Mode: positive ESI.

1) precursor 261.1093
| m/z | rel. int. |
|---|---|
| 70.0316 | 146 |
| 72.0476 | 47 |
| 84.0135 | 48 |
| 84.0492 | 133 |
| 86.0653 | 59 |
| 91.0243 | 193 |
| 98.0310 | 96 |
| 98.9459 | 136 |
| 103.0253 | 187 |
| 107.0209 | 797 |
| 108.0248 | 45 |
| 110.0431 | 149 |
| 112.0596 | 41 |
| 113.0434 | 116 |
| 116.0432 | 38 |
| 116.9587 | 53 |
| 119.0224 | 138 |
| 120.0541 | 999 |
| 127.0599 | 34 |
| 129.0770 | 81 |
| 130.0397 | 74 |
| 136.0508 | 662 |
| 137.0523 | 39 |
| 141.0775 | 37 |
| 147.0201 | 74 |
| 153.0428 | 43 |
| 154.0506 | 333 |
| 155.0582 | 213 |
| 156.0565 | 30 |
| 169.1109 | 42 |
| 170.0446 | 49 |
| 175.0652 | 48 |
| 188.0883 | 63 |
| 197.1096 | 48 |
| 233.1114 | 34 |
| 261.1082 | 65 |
Fragments with one fitting formula: 154.0506 C7H8NO3+, 130.0397 C7H4N3+. No formula scored well. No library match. Eluted at 1.3 min.

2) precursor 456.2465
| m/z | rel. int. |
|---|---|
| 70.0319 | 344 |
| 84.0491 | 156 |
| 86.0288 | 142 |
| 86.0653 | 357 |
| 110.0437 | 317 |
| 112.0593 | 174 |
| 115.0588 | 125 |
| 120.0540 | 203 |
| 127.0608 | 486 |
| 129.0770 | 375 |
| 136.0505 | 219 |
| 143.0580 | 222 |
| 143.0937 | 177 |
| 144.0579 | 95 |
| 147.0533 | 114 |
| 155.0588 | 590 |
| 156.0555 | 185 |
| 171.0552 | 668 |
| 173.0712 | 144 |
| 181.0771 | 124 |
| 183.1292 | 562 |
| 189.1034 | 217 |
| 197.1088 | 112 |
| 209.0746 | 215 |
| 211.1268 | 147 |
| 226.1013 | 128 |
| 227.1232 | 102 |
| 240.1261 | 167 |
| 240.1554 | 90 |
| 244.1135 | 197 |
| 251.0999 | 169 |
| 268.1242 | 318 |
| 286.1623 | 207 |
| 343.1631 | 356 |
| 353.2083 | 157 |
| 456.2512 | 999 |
Fragments with one fitting formula: 156.0555 C9H6N3+. No formula scored well. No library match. Eluted at 1.2 min.

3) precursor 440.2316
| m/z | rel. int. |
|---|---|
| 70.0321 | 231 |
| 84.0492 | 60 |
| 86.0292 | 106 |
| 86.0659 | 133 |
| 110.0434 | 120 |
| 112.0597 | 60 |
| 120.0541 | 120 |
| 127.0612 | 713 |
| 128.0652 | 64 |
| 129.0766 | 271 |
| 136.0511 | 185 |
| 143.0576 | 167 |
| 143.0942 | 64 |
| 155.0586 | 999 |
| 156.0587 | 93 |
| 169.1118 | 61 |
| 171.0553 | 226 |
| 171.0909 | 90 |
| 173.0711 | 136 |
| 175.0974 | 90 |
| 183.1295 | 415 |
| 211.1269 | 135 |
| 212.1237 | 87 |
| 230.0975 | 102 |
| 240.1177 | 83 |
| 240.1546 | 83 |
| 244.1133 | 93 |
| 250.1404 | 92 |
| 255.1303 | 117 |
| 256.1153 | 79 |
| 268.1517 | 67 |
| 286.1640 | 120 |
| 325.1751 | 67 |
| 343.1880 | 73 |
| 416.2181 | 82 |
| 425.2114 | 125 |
Fragments with one fitting formula: 171.0909 C11H11N2+. No formula scored well. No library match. Eluted at 1.3 min.

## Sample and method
Source: Paenibacillus
Mass spectrometer: impact HD
Study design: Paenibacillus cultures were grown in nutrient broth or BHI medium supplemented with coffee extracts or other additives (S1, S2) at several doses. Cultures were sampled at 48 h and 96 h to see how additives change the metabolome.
Time: 48 h
Medium: Nutrient Broth
Material: bacterial culture extract
Treatment: no additive
Project: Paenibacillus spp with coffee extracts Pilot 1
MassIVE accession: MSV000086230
